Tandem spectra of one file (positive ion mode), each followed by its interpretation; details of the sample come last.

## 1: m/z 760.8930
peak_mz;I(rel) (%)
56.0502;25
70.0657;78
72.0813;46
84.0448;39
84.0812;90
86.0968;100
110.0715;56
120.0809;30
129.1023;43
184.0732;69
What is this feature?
By mass alone: 120.0809 C8H10N+, 86.0968 C5H12N+, 84.0812 C5H10N+, 84.0448 C4H6NO+, 72.0813 C4H10N+, 70.0657 C4H8N+, 56.0502 C3H6N+. Commonly read as 120.0809 (phenylalanine immonium), 84.0812 (lysine or pipecolate immonium), 84.0448 (glutamate or glutamine fragment), though other structures fit. Eluted at 5.9 min.

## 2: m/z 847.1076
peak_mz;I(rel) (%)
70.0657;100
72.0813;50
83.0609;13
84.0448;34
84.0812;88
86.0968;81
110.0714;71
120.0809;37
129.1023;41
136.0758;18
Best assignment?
By mass alone: 120.0809 C8H10N+, 86.0968 C5H12N+, 84.0812 C5H10N+, 84.0448 C4H6NO+, 83.0609 C4H7N2+, 72.0813 C4H10N+, 70.0657 C4H8N+. Commonly read as 120.0809 (phenylalanine immonium), 84.0812 (lysine or pipecolate immonium), 84.0448 (glutamate or glutamine fragment), though other structures fit. Eluted at 5.8 min.

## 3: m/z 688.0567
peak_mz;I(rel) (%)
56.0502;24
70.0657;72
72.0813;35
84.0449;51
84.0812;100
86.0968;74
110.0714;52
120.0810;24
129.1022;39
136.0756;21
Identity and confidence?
By mass alone: 120.0810 C8H10N+, 86.0968 C5H12N+, 84.0812 C5H10N+, 84.0449 C4H6NO+, 72.0813 C4H10N+, 70.0657 C4H8N+, 56.0502 C3H6N+. Commonly read as 120.0810 (phenylalanine immonium), 86.0968 (leucine or isoleucine immonium), 84.0812 (lysine or pipecolate immonium), though other structures fit. Eluted at 6.0 min.

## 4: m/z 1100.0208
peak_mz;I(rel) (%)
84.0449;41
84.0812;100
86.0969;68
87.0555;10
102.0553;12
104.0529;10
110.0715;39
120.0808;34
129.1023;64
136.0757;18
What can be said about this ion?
By mass alone: 120.0808 C8H10N+, 102.0553 C4H8NO2+, 87.0555 C3H7N2O+, 86.0969 C5H12N+, 84.0812 C5H10N+, 84.0449 C4H6NO+. Commonly read as 120.0808 (phenylalanine immonium), 86.0969 (leucine or isoleucine immonium), 84.0812 (lysine or pipecolate immonium), though other structures fit. Eluted at 6.1 min.

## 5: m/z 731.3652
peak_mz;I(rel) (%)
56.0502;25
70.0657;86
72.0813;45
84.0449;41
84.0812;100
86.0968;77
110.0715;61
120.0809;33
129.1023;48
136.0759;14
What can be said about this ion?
By mass alone: 120.0809 C8H10N+, 86.0968 C5H12N+, 84.0812 C5H10N+, 84.0449 C4H6NO+, 72.0813 C4H10N+, 70.0657 C4H8N+, 56.0502 C3H6N+. Commonly read as 120.0809 (phenylalanine immonium), 84.0812 (lysine or pipecolate immonium), 84.0449 (glutamate or glutamine fragment), though other structures fit. Eluted at 6.1 min.

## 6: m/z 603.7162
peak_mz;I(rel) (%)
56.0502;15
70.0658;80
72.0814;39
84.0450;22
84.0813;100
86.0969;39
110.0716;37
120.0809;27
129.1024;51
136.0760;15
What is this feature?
By mass alone: 120.0809 C8H10N+, 86.0969 C5H12N+, 84.0813 C5H10N+, 84.0450 C4H6NO+, 72.0814 C4H10N+, 70.0658 C4H8N+, 56.0502 C3H6N+. Commonly read as 120.0809 (phenylalanine immonium), 86.0969 (leucine or isoleucine immonium), 84.0813 (lysine or pipecolate immonium), though other structures fit. Eluted at 6.1 min.

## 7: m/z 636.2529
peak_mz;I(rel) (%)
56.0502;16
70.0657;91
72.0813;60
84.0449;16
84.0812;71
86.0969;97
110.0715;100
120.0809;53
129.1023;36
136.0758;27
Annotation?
By mass alone: 120.0809 C8H10N+, 86.0969 C5H12N+, 84.0812 C5H10N+, 84.0449 C4H6NO+, 72.0813 C4H10N+, 70.0657 C4H8N+, 56.0502 C3H6N+. Commonly read as 120.0809 (phenylalanine immonium), 84.0812 (lysine or pipecolate immonium), 84.0449 (glutamate or glutamine fragment), though other structures fit. Eluted at 5.9 min.

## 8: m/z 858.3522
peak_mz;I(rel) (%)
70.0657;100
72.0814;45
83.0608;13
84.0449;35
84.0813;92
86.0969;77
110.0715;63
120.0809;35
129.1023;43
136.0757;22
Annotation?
By mass alone: 120.0809 C8H10N+, 86.0969 C5H12N+, 84.0813 C5H10N+, 84.0449 C4H6NO+, 83.0608 C4H7N2+, 72.0814 C4H10N+, 70.0657 C4H8N+. Commonly read as 120.0809 (phenylalanine immonium), 86.0969 (leucine or isoleucine immonium), 84.0813 (lysine or pipecolate immonium), though other structures fit. Eluted at 6.0 min.

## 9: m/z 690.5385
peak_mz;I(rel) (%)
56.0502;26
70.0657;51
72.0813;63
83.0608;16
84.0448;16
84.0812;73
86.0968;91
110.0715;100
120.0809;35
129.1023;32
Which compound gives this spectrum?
By mass alone: 120.0809 C8H10N+, 86.0968 C5H12N+, 84.0812 C5H10N+, 84.0448 C4H6NO+, 83.0608 C4H7N2+, 72.0813 C4H10N+, 70.0657 C4H8N+, 56.0502 C3H6N+. Commonly read as 120.0809 (phenylalanine immonium), 86.0968 (leucine or isoleucine immonium), 84.0812 (lysine or pipecolate immonium), though other structures fit. Eluted at 5.9 min.

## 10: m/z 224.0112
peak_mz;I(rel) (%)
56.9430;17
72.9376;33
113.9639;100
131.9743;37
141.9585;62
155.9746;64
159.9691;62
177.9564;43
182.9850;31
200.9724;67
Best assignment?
Likely inorganic or metal-containing ion. Eluted at 6.0 min.

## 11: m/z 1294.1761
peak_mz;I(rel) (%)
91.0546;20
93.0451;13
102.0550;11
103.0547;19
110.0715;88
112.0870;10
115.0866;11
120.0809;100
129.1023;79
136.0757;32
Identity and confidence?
By mass alone: 120.0809 C8H10N+, 115.0866 C5H11N2O+, 112.0870 C5H10N3+, 103.0547 C8H7+, 102.0550 C4H8NO2+, 93.0451 C5H5N2+, 91.0546 C7H7+. Commonly read as 120.0809 (phenylalanine immonium), 91.0546 (benzyl or tropylium), though other structures fit. Eluted at 6.1 min.

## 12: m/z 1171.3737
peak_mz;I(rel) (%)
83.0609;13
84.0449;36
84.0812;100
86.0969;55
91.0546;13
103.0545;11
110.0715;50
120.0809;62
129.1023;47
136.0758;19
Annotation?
By mass alone: 120.0809 C8H10N+, 103.0545 C8H7+, 91.0546 C7H7+, 86.0969 C5H12N+, 84.0812 C5H10N+, 84.0449 C4H6NO+, 83.0609 C4H7N2+. Commonly read as 120.0809 (phenylalanine immonium), 86.0969 (leucine or isoleucine immonium), 84.0812 (lysine or pipecolate immonium), though other structures fit. Eluted at 6.1 min.

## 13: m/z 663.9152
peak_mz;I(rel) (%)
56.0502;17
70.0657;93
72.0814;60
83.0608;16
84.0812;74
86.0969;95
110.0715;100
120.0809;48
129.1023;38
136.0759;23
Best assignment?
By mass alone: 120.0809 C8H10N+, 86.0969 C5H12N+, 84.0812 C5H10N+, 83.0608 C4H7N2+, 72.0814 C4H10N+, 70.0657 C4H8N+, 56.0502 C3H6N+. Commonly read as 120.0809 (phenylalanine immonium), 86.0969 (leucine or isoleucine immonium), 84.0812 (lysine or pipecolate immonium), though other structures fit. Eluted at 6.1 min.

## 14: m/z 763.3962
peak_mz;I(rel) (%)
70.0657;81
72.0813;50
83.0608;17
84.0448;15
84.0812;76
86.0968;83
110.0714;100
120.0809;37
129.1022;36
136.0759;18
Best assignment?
By mass alone: 120.0809 C8H10N+, 86.0968 C5H12N+, 84.0812 C5H10N+, 84.0448 C4H6NO+, 83.0608 C4H7N2+, 72.0813 C4H10N+, 70.0657 C4H8N+. Commonly read as 120.0809 (phenylalanine immonium), 86.0968 (leucine or isoleucine immonium), 84.0812 (lysine or pipecolate immonium), though other structures fit. Eluted at 6.0 min.

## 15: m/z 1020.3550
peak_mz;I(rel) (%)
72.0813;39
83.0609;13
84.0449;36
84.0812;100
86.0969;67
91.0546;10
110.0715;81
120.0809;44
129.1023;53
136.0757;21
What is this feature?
By mass alone: 120.0809 C8H10N+, 91.0546 C7H7+, 86.0969 C5H12N+, 84.0812 C5H10N+, 84.0449 C4H6NO+, 83.0609 C4H7N2+, 72.0813 C4H10N+. Commonly read as 120.0809 (phenylalanine immonium), 86.0969 (leucine or isoleucine immonium), 84.0812 (lysine or pipecolate immonium), though other structures fit. Eluted at 6.0 min.

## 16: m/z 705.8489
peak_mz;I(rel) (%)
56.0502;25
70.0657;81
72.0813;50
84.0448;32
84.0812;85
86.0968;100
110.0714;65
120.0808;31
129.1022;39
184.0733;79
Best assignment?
By mass alone: 120.0808 C8H10N+, 86.0968 C5H12N+, 84.0812 C5H10N+, 84.0448 C4H6NO+, 72.0813 C4H10N+, 70.0657 C4H8N+, 56.0502 C3H6N+. Commonly read as 120.0808 (phenylalanine immonium), 84.0812 (lysine or pipecolate immonium), 84.0448 (glutamate or glutamine fragment), though other structures fit. Eluted at 5.8 min.

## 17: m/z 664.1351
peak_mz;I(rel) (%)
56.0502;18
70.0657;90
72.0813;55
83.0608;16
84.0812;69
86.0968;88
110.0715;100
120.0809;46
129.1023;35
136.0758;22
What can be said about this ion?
By mass alone: 120.0809 C8H10N+, 86.0968 C5H12N+, 84.0812 C5H10N+, 83.0608 C4H7N2+, 72.0813 C4H10N+, 70.0657 C4H8N+, 56.0502 C3H6N+. Commonly read as 120.0809 (phenylalanine immonium), 86.0968 (leucine or isoleucine immonium), 84.0812 (lysine or pipecolate immonium), though other structures fit. Eluted at 6.0 min.

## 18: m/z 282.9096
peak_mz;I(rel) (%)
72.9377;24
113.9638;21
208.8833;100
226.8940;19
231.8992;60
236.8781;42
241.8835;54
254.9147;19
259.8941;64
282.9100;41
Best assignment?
Likely inorganic or metal-containing ion. Eluted at 5.9 min.

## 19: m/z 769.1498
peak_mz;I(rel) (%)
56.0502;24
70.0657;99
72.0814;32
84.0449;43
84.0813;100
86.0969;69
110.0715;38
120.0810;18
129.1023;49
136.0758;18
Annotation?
By mass alone: 120.0810 C8H10N+, 86.0969 C5H12N+, 84.0813 C5H10N+, 84.0449 C4H6NO+, 72.0814 C4H10N+, 70.0657 C4H8N+, 56.0502 C3H6N+. Commonly read as 120.0810 (phenylalanine immonium), 86.0969 (leucine or isoleucine immonium), 84.0813 (lysine or pipecolate immonium), though other structures fit. Eluted at 6.1 min.

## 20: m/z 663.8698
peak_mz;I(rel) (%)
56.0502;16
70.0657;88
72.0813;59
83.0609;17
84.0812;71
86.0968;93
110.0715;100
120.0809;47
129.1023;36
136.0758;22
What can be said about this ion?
By mass alone: 120.0809 C8H10N+, 86.0968 C5H12N+, 84.0812 C5H10N+, 83.0609 C4H7N2+, 72.0813 C4H10N+, 70.0657 C4H8N+, 56.0502 C3H6N+. Commonly read as 120.0809 (phenylalanine immonium), 86.0968 (leucine or isoleucine immonium), 84.0812 (lysine or pipecolate immonium), though other structures fit. Eluted at 6.0 min.

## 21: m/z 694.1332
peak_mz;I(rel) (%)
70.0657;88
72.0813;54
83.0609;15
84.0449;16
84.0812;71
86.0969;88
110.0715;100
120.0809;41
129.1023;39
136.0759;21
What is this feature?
By mass alone: 120.0809 C8H10N+, 86.0969 C5H12N+, 84.0812 C5H10N+, 84.0449 C4H6NO+, 83.0609 C4H7N2+, 72.0813 C4H10N+, 70.0657 C4H8N+. Commonly read as 120.0809 (phenylalanine immonium), 86.0969 (leucine or isoleucine immonium), 84.0812 (lysine or pipecolate immonium), though other structures fit. Eluted at 6.1 min.

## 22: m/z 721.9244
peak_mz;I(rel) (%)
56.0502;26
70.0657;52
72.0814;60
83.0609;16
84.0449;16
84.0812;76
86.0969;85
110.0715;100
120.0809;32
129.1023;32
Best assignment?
By mass alone: 120.0809 C8H10N+, 86.0969 C5H12N+, 84.0812 C5H10N+, 84.0449 C4H6NO+, 83.0609 C4H7N2+, 72.0814 C4H10N+, 70.0657 C4H8N+, 56.0502 C3H6N+. Commonly read as 120.0809 (phenylalanine immonium), 86.0969 (leucine or isoleucine immonium), 84.0812 (lysine or pipecolate immonium), though other structures fit. Eluted at 6.0 min.

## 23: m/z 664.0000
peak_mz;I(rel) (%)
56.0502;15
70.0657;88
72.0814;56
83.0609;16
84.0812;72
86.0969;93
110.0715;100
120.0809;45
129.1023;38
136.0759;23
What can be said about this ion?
By mass alone: 120.0809 C8H10N+, 86.0969 C5H12N+, 84.0812 C5H10N+, 83.0609 C4H7N2+, 72.0814 C4H10N+, 70.0657 C4H8N+, 56.0502 C3H6N+. Commonly read as 120.0809 (phenylalanine immonium), 86.0969 (leucine or isoleucine immonium), 84.0812 (lysine or pipecolate immonium), though other structures fit. Eluted at 6.1 min.

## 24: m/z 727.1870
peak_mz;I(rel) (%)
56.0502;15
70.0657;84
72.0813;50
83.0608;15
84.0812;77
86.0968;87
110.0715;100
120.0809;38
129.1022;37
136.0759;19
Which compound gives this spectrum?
By mass alone: 120.0809 C8H10N+, 86.0968 C5H12N+, 84.0812 C5H10N+, 83.0608 C4H7N2+, 72.0813 C4H10N+, 70.0657 C4H8N+, 56.0502 C3H6N+. Commonly read as 120.0809 (phenylalanine immonium), 86.0968 (leucine or isoleucine immonium), 84.0812 (lysine or pipecolate immonium), though other structures fit. Eluted at 6.0 min.

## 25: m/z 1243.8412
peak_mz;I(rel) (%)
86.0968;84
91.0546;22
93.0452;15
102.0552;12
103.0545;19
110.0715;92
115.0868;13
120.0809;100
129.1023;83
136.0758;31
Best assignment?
By mass alone: 120.0809 C8H10N+, 115.0868 C5H11N2O+, 103.0545 C8H7+, 102.0552 C4H8NO2+, 93.0452 C5H5N2+, 91.0546 C7H7+, 86.0968 C5H12N+. Commonly read as 120.0809 (phenylalanine immonium), 91.0546 (benzyl or tropylium), 86.0968 (leucine or isoleucine immonium), though other structures fit. Eluted at 6.0 min.

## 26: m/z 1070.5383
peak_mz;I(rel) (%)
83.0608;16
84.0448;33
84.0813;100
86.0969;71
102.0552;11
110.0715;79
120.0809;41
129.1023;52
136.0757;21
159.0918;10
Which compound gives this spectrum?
By mass alone: 159.0918 C10H11N2+, 120.0809 C8H10N+, 102.0552 C4H8NO2+, 86.0969 C5H12N+, 84.0813 C5H10N+, 84.0448 C4H6NO+, 83.0608 C4H7N2+. Commonly read as 120.0809 (phenylalanine immonium), 84.0813 (lysine or pipecolate immonium), 84.0448 (glutamate or glutamine fragment), though other structures fit. Eluted at 5.9 min.

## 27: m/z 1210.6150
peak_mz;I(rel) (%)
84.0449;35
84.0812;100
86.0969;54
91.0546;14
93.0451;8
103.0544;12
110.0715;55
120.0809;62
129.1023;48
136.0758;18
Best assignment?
By mass alone: 120.0809 C8H10N+, 103.0544 C8H7+, 93.0451 C5H5N2+, 91.0546 C7H7+, 86.0969 C5H12N+, 84.0812 C5H10N+, 84.0449 C4H6NO+. Commonly read as 120.0809 (phenylalanine immonium), 86.0969 (leucine or isoleucine immonium), 84.0812 (lysine or pipecolate immonium), though other structures fit. Eluted at 6.0 min.

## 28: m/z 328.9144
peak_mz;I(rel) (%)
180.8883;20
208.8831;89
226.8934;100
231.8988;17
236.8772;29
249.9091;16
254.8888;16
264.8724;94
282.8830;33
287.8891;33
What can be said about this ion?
Likely inorganic or metal-containing ion. Eluted at 5.9 min.

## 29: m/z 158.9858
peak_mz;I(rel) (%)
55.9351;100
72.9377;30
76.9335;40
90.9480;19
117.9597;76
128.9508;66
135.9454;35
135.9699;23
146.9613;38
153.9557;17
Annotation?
Likely inorganic or metal-containing ion. Eluted at 6.0 min.

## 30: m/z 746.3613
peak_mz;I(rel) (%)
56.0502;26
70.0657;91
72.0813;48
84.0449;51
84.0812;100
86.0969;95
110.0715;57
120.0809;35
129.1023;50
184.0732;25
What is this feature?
By mass alone: 120.0809 C8H10N+, 86.0969 C5H12N+, 84.0812 C5H10N+, 84.0449 C4H6NO+, 72.0813 C4H10N+, 70.0657 C4H8N+, 56.0502 C3H6N+. Commonly read as 120.0809 (phenylalanine immonium), 84.0812 (lysine or pipecolate immonium), 84.0449 (glutamate or glutamine fragment), though other structures fit. Eluted at 5.9 min.

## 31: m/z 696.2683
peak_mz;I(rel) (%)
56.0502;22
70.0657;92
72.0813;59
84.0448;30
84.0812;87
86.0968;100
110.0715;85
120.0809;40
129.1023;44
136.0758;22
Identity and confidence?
By mass alone: 120.0809 C8H10N+, 86.0968 C5H12N+, 84.0812 C5H10N+, 84.0448 C4H6NO+, 72.0813 C4H10N+, 70.0657 C4H8N+, 56.0502 C3H6N+. Commonly read as 120.0809 (phenylalanine immonium), 84.0812 (lysine or pipecolate immonium), 84.0448 (glutamate or glutamine fragment), though other structures fit. Eluted at 5.9 min.

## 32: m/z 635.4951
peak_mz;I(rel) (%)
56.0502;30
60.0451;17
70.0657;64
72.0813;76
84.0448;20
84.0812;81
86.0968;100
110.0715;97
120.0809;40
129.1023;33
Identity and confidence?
By mass alone: 120.0809 C8H10N+, 86.0968 C5H12N+, 84.0812 C5H10N+, 84.0448 C4H6NO+, 72.0813 C4H10N+, 70.0657 C4H8N+, 60.0451 C2H6NO+, 56.0502 C3H6N+. Commonly read as 120.0809 (phenylalanine immonium), 86.0968 (leucine or isoleucine immonium), 84.0812 (lysine or pipecolate immonium), though other structures fit. Eluted at 6.0 min.

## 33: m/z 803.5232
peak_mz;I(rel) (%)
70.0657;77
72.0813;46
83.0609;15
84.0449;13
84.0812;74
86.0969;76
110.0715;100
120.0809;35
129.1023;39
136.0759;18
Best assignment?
By mass alone: 120.0809 C8H10N+, 86.0969 C5H12N+, 84.0812 C5H10N+, 84.0449 C4H6NO+, 83.0609 C4H7N2+, 72.0813 C4H10N+, 70.0657 C4H8N+. Commonly read as 120.0809 (phenylalanine immonium), 86.0969 (leucine or isoleucine immonium), 84.0812 (lysine or pipecolate immonium), though other structures fit. Eluted at 6.1 min.

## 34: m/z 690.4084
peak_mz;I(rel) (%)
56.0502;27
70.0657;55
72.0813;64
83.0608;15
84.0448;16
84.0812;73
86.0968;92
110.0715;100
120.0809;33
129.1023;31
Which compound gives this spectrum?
By mass alone: 120.0809 C8H10N+, 86.0968 C5H12N+, 84.0812 C5H10N+, 84.0448 C4H6NO+, 83.0608 C4H7N2+, 72.0813 C4H10N+, 70.0657 C4H8N+, 56.0502 C3H6N+. Commonly read as 120.0809 (phenylalanine immonium), 86.0968 (leucine or isoleucine immonium), 84.0812 (lysine or pipecolate immonium), though other structures fit. Eluted at 5.9 min.

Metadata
Organism: Golden Syrian hamster
Instrument: Q Exactive Plus
Run details: health: uninfected; method: C8 column, positive mode, Q Exactive Plus; material: spleen; treatment: no antibiotics
Study: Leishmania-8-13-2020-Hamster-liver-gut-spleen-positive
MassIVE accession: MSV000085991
